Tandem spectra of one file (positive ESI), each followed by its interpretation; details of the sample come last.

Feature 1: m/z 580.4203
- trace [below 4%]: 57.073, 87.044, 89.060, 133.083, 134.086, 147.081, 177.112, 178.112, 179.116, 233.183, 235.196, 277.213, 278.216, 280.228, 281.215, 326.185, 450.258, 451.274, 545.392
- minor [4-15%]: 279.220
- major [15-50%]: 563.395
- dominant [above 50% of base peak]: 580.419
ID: Precursor loses NH3 to 563.395. Fragments with one fitting formula: 89.060 C4H9O2+, 87.044 C4H7O2+. RT = 70 s

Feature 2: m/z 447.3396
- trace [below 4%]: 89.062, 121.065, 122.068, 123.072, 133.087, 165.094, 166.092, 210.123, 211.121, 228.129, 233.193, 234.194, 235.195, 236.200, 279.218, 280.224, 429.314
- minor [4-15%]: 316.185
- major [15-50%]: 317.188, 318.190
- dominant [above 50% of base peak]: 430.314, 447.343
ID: Precursor loses NH3 to 430.314. Formula candidates: C27H47N2OS+ (score 0.35, explains 50%). RT = 72 s

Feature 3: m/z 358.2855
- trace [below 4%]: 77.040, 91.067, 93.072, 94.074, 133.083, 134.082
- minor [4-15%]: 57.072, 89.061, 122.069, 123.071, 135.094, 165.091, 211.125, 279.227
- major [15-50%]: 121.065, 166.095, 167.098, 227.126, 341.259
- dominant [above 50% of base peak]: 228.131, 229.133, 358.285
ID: Precursor loses NH3 to 341.259. Ion formula probably C20H38NO4+. The selected precursor is its M+2 isotope peak. RT = 74 s

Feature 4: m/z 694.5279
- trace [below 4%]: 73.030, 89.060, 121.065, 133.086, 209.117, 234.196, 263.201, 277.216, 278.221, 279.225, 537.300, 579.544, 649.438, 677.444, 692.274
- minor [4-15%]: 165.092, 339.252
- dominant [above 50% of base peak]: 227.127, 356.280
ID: Ion C40H72NO8+, likely [2M+NH4]+ of C20H34O4; structure open. Another ion of the same compound would help confirm this. Estimated probability 0.76. RT = 76 s

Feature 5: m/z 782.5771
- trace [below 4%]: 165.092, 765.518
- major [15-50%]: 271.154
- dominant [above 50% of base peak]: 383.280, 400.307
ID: Likely Triton X-45(n=4), CC(C)(C)CC(C)(C)c1ccc(OCCOCCOCCOCCO)cc1 (C22H38O5, [2M+NH4]+). Another ion of the same compound would help confirm this. Estimated probability 0.72. RT = 76 s

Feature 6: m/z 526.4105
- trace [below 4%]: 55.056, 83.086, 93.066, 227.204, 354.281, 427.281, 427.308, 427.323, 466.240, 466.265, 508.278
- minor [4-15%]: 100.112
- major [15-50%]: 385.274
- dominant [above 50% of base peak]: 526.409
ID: Fragments with one fitting formula: 100.112 C6H14N+, 83.086 C6H11+. RT = 77 s

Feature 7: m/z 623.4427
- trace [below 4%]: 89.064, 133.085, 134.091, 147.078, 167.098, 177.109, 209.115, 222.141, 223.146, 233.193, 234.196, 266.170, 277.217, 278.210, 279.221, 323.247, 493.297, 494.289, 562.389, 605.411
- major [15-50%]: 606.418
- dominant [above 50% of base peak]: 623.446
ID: Precursor loses NH3 to 606.418. Assigned ions: 606.418 C38H56NO5+, 494.289 C30H40NO5+, 493.297 C31H41O5+, 323.247 C22H31N2+, 277.217 C18H29O2+. Ion formula probably C38H59N2O5+. Estimated probability 0.54. RT = 85 s

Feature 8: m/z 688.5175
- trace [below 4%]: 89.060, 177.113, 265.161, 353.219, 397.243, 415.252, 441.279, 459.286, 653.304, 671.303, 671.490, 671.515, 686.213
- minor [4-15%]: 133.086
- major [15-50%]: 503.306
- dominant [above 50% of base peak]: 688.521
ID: Precursor loses NH3 to 671.490. Ion C34H74NO12+, likely [M+NH4]+ of C34H70O12; structure open. This scan alone may not settle the call. Estimated probability 0.84. RT = 86 s.
Chance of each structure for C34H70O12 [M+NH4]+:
- 23% CCCCCCCCCCCCOCCOCCOCCOCCOCCOCCOCCOCCOCCOCCOCCO
- 77% other

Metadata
Organism or sample type: Rattus norvegicus
Strain: low capacity runner (LCR)
Method: positive mode
Material: isolated skeletal muscle mitochondria (gastrocnemius)
Treatment: 10 minutes exercise
Title: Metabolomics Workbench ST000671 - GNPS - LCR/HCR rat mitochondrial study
Keywords: Metabolomics Workbench, ST000671, MS analysis
Repository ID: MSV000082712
